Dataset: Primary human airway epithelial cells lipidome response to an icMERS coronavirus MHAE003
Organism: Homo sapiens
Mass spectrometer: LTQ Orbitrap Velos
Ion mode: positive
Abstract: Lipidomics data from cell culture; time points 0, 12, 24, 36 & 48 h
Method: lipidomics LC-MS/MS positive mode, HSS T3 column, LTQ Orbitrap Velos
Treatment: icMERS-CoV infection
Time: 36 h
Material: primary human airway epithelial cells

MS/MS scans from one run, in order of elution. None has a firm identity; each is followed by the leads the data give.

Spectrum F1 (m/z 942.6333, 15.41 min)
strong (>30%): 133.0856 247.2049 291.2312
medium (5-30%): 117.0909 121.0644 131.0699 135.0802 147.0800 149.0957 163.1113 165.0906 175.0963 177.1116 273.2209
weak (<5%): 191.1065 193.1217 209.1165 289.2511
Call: Tentatively CCCCCCCCCc1ccc(OCCOCCOCCOCCOCCOCCOCCOCCOCCOCCOCCOCCOCCOCCOCCOCCO)cc1 or a related isomer (C47H88O17, [M+NH4]+). (p = 0.51).
Fragment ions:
m/z 291.2312 C19H31O2+
m/z 273.2209 C19H29O+
m/z 247.2049 C17H27O+
m/z 209.1165 C12H17O3+
m/z 193.1217 C12H17O2+
m/z 191.1065 C12H15O2+
m/z 177.1116 C8H17O4+
m/z 175.0963 C8H15O4+
m/z 165.0906 C10H13O2+
m/z 163.1113 C11H15O+
m/z 149.0957 C10H13O+
m/z 147.0800 C10H11O+
m/z 135.0802 C9H11O+
m/z 133.0856 C6H13O3+
m/z 131.0699 C6H11O3+
m/z 121.0644 C8H9O+
m/z 117.0909 C6H13O2+
Structure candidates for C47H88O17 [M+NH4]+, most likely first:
19% CCCCCCCCCc1ccc(OCCOCCOCCOCCOCCOCCOCCOCCOCCOCCOCCOCCOCCOCCOCCOCCO)cc1
5% CCCCCC(C)(CC)c1ccc(OCCOCCOCCOCCOCCOCCOCCOCCOCCOCCOCCOCCOCCOCCOCCOCCO)cc1
4% CCCCCCC(C)(C)c1ccc(OCCOCCOCCOCCOCCOCCOCCOCCOCCOCCOCCOCCOCCOCCOCCOCCO)cc1
3% CCCC(C)(CC(C)C)c1ccc(OCCOCCOCCOCCOCCOCCOCCOCCOCCOCCOCCOCCOCCOCCOCCOCCO)cc1
69% other

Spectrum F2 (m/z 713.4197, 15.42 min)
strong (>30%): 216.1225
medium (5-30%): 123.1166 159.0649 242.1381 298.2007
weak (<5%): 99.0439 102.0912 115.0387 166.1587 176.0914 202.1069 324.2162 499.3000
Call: Ion formula probably C36H61N2O12+. (p = 0.67).
Fragment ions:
m/z 298.2007 C16H28NO4+
m/z 242.1381 C12H20NO4+
m/z 216.1225 C10H18NO4+
m/z 159.0649 C7H11O4+
m/z 123.1166 C9H15+
m/z 115.0387 C5H7O3+

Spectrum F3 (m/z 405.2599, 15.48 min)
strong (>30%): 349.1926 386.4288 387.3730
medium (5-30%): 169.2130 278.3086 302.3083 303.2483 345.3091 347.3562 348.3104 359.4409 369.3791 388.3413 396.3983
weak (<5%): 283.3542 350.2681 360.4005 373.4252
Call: The ion is C22H38NaO5+. Another ion of the same compound would help confirm this.

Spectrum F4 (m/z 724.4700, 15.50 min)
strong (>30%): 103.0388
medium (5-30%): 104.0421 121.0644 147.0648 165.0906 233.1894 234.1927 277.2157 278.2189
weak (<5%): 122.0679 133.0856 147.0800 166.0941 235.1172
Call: Ion formula probably C36H68NO13+. The selected precursor is its M+2 isotope peak. (p = 0.61)

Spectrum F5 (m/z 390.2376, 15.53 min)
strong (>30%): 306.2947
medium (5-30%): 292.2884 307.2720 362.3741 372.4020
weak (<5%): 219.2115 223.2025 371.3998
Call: The ion is C21H32N3O4+. This scan alone may not settle the call. Much of the strong signal is not assigned to this ion.

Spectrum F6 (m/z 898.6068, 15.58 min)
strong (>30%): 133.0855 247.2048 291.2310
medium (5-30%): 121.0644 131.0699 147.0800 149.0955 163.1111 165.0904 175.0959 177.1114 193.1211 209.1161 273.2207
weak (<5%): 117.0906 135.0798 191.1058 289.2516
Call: Tentatively CCCCCCCCCc1ccc(OCCOCCOCCOCCOCCOCCOCCOCCOCCOCCOCCOCCOCCOCCOCCO)cc1 or a related isomer (C45H84O16, [M+NH4]+). (p = 0.52).
Fragment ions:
m/z 291.2310 C19H31O2+
m/z 273.2207 C19H29O+
m/z 247.2048 C17H27O+
m/z 209.1161 C12H17O3+
m/z 193.1211 C12H17O2+
m/z 191.1058 C12H15O2+
m/z 177.1114 C8H17O4+
m/z 175.0959 C8H15O4+
m/z 165.0904 C10H13O2+
m/z 163.1111 C11H15O+
m/z 149.0955 C10H13O+
m/z 147.0800 C10H11O+
m/z 135.0798 C9H11O+
m/z 133.0855 C6H13O3+
m/z 131.0699 C6H11O3+
m/z 121.0644 C8H9O+
m/z 117.0906 C6H13O2+
Structure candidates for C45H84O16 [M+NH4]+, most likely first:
25% CCCCCCCCCc1ccc(OCCOCCOCCOCCOCCOCCOCCOCCOCCOCCOCCOCCOCCOCCOCCO)cc1
4% CCCCCC(C)(CC)c1ccc(OCCOCCOCCOCCOCCOCCOCCOCCOCCOCCOCCOCCOCCOCCOCCO)cc1
71% other

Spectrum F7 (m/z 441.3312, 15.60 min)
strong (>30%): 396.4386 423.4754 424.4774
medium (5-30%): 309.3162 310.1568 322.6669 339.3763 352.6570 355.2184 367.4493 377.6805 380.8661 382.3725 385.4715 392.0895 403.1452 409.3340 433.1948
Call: The ion is C24H45N2O5+. Another ion of the same compound would help confirm this. Much of the strong signal is not assigned to this ion.

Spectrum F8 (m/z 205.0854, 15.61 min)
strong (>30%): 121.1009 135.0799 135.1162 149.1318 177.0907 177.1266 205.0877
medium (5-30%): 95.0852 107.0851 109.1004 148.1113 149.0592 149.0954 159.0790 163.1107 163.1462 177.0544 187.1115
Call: The ion is C12H13O3+.

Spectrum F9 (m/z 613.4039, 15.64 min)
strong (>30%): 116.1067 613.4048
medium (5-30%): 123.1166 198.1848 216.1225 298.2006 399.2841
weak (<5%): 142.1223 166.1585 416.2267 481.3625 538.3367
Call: C32H57N2O9+; most likely C32H56N2O9 as [M+H]+. No structure assigned. (p = 0.76).
Fragment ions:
m/z 613.4048 C32H57N2O9+ precursor
m/z 538.3367 C29H48NO8+ (C3H9NO lost)
m/z 399.2841 C21H39N2O5+
m/z 298.2006 C16H28NO4+
m/z 216.1225 C10H18NO4+
m/z 198.1848 C12H24NO+
m/z 142.1223 C8H16NO+
m/z 123.1166 C9H15+
m/z 116.1067 C6H14NO+

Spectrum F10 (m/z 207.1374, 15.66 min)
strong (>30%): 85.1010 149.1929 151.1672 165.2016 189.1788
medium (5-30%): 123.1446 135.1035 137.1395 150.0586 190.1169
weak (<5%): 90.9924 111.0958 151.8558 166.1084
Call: Ion formula probably C13H19O2+. This scan alone may not settle the call. Much of the strong signal is not assigned to this ion.

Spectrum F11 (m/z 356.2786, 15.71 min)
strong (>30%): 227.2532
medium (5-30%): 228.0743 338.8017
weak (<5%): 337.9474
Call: Ion formula probably C20H38NO4+. Much of the strong signal is not assigned to this ion.

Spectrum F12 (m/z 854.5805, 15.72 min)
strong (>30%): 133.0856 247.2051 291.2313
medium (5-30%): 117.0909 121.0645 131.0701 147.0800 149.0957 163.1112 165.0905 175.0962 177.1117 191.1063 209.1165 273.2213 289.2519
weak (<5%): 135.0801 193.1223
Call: Tentatively CCCCCCCCCc1ccc(OCCOCCOCCOCCOCCOCCOCCOCCOCCOCCOCCOCCOCCOCCO)cc1 or a related isomer (C43H80O15, [M+NH4]+). Likely class: Phenol ethers. (p = 0.52).
Fragment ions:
m/z 291.2313 C19H31O2+
m/z 289.2519 C20H33O+
m/z 273.2213 C19H29O+
m/z 247.2051 C17H27O+
m/z 209.1165 C12H17O3+
m/z 191.1063 C12H15O2+
m/z 177.1117 C8H17O4+
m/z 175.0962 C8H15O4+
m/z 165.0905 C10H13O2+
m/z 163.1112 C11H15O+
m/z 149.0957 C10H13O+
m/z 147.0800 C10H11O+
m/z 133.0856 C6H13O3+
m/z 131.0701 C6H11O3+
m/z 121.0645 C8H9O+
m/z 117.0909 C6H13O2+
Structure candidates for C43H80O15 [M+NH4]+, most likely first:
23% CCCCCCCCCc1ccc(OCCOCCOCCOCCOCCOCCOCCOCCOCCOCCOCCOCCOCCOCCO)cc1
4% CCC(C)CCC(CC)c1ccc(OCCOCCOCCOCCOCCOCCOCCOCCOCCOCCOCCOCCOCCOCCO)cc1
3% CCCCCCC(C)(C)c1ccc(OCCOCCOCCOCCOCCOCCOCCOCCOCCOCCOCCOCCOCCOCCO)cc1
70% other

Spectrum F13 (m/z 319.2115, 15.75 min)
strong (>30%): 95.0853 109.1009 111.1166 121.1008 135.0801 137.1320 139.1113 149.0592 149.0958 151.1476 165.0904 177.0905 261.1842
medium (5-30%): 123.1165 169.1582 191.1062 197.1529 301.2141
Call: Small ions: 151.1476 C11H19+, 137.1320 C10H17+, 123.1165 C9H15+, 111.1166 C8H15+, 109.1009 C8H13+, 95.0853 C7H11+. Formula candidates: C17H27N4O2+ (96% of fragment height). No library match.

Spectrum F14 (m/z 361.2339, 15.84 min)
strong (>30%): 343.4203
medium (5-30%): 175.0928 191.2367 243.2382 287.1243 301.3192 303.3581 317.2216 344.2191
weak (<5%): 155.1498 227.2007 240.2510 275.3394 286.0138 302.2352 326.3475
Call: Ion formula probably C20H34NaO4+. Another ion of the same compound would help confirm this.

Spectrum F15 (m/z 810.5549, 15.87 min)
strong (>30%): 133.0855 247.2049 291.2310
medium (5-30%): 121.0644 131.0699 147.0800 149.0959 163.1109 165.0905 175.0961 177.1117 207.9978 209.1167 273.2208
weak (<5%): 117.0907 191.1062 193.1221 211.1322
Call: Tentatively CCCCCCCCCc1ccc(OCCOCCOCCOCCOCCOCCOCCOCCOCCOCCOCCOCCOCCO)cc1 or a related isomer (C41H76O14, [M+NH4]+). Likely class: Phenol ethers. (p = 0.53).
Fragment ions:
m/z 291.2310 C19H31O2+
m/z 273.2208 C19H29O+
m/z 247.2049 C17H27O+
m/z 209.1167 C12H17O3+
m/z 191.1062 C12H15O2+
m/z 177.1117 C8H17O4+
m/z 175.0961 C8H15O4+
m/z 165.0905 C10H13O2+
m/z 163.1109 C11H15O+
m/z 149.0959 C10H13O+
m/z 147.0800 C10H11O+
m/z 133.0855 C6H13O3+
m/z 131.0699 C6H11O3+
m/z 121.0644 C8H9O+
Structure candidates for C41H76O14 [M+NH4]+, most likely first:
38% CCCCCCCCCc1ccc(OCCOCCOCCOCCOCCOCCOCCOCCOCCOCCOCCOCCOCCO)cc1
6% CCC(C)CCC(CC)c1ccc(OCCOCCOCCOCCOCCOCCOCCOCCOCCOCCOCCOCCOCCO)cc1
5% CCCCCCC(C)(C)c1ccc(OCCOCCOCCOCCOCCOCCOCCOCCOCCOCCOCCOCCOCCO)cc1
4% CCCCCC(C)(CC)c1ccc(OCCOCCOCCOCCOCCOCCOCCOCCOCCOCCOCCOCCOCCO)cc1
47% other

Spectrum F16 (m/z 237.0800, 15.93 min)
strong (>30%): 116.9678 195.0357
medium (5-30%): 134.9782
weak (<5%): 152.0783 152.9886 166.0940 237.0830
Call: Likely calcium adduct ion: CaC8H21O3S+. (p = 0.93)

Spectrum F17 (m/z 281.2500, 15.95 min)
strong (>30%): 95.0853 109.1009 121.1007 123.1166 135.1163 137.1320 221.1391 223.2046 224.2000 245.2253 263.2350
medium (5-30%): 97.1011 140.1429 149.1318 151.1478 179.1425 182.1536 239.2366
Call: Formula: undetermined. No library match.

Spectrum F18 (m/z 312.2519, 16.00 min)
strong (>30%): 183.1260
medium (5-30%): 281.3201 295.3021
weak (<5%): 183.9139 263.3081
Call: Ion formula probably C18H34NO3+. (p = 0.51)

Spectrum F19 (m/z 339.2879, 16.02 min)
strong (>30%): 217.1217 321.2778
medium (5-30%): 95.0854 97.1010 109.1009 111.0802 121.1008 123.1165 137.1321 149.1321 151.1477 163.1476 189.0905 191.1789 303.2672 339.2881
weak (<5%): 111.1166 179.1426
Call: The ion is C21H39O3+. (p = 0.99).
Fragment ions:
m/z 339.2881 C21H39O3+ precursor
m/z 321.2778 C21H37O2+ (H2O lost)
m/z 303.2672 C21H35O+ (2 H2O lost)
m/z 191.1789 C14H23+
m/z 179.1426 C12H19O+
m/z 163.1476 C12H19+
m/z 151.1477 C11H19+
m/z 149.1321 C11H17+
m/z 137.1321 C10H17+
m/z 123.1165 C9H15+
m/z 121.1008 C9H13+
m/z 111.1166 C8H15+
m/z 111.0802 C7H11O+
m/z 109.1009 C8H13+
m/z 97.1010 C7H13+
m/z 95.0854 C7H11+

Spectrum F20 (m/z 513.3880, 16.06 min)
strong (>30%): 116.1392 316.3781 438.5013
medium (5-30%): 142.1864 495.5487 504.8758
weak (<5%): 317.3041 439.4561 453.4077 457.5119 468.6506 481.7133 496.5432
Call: The ion is C28H53N2O6+. This scan alone may not settle the call. Much of the strong signal is not assigned to this ion.

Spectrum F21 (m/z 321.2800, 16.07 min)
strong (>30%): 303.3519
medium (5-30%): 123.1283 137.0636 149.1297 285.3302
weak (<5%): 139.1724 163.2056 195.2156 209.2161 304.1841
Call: Ion formula probably C21H37O2+. This scan alone may not settle the call. Much of the strong signal is not assigned to this ion.

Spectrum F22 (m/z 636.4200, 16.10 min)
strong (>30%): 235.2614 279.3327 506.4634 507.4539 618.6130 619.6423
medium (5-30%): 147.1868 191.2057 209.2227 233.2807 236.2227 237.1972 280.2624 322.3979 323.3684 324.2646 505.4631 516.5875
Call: Ion formula probably C32H60NO11+. The selected precursor is its M+2 isotope peak.

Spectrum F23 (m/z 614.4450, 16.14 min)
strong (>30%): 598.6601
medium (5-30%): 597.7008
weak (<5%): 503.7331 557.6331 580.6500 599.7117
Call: The ion is C30H64NO11+. This scan alone may not settle the call. Much of the strong signal is not assigned to this ion.

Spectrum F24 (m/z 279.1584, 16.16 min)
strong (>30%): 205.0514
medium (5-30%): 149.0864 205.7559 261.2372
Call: Ion formula probably C16H23O4+. This scan alone may not settle the call. Much of the strong signal is not assigned to this ion.

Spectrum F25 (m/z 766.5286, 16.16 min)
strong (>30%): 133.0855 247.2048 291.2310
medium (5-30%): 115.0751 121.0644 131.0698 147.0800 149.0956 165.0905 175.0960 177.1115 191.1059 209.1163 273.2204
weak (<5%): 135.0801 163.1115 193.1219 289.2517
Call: Tentatively CCCCCCCCCc1ccc(OCCOCCOCCOCCOCCOCCOCCOCCOCCOCCOCCOCCO)cc1 or a related isomer (C39H72O13, [M+NH4]+). Likely class: Phenol ethers. (p = 0.53).
Fragment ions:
m/z 291.2310 C19H31O2+
m/z 289.2517 C20H33O+
m/z 273.2204 C19H29O+
m/z 247.2048 C17H27O+
m/z 209.1163 C12H17O3+
m/z 193.1219 C12H17O2+
m/z 191.1059 C12H15O2+
m/z 177.1115 C8H17O4+
m/z 175.0960 C8H15O4+
m/z 165.0905 C10H13O2+
m/z 149.0956 C10H13O+
m/z 147.0800 C10H11O+
m/z 133.0855 C6H13O3+
m/z 131.0698 C6H11O3+
m/z 121.0644 C8H9O+
m/z 115.0751 C6H11O2+
Structure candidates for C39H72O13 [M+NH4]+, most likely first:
36% CCCCCCCCCc1ccc(OCCOCCOCCOCCOCCOCCOCCOCCOCCOCCOCCOCCO)cc1
4% CCC(C)CCC(CC)c1ccc(OCCOCCOCCOCCOCCOCCOCCOCCOCCOCCOCCOCCO)cc1
3% CCCCCCC(C)(C)c1ccc(OCCOCCOCCOCCOCCOCCOCCOCCOCCOCCOCCOCCO)cc1
57% other
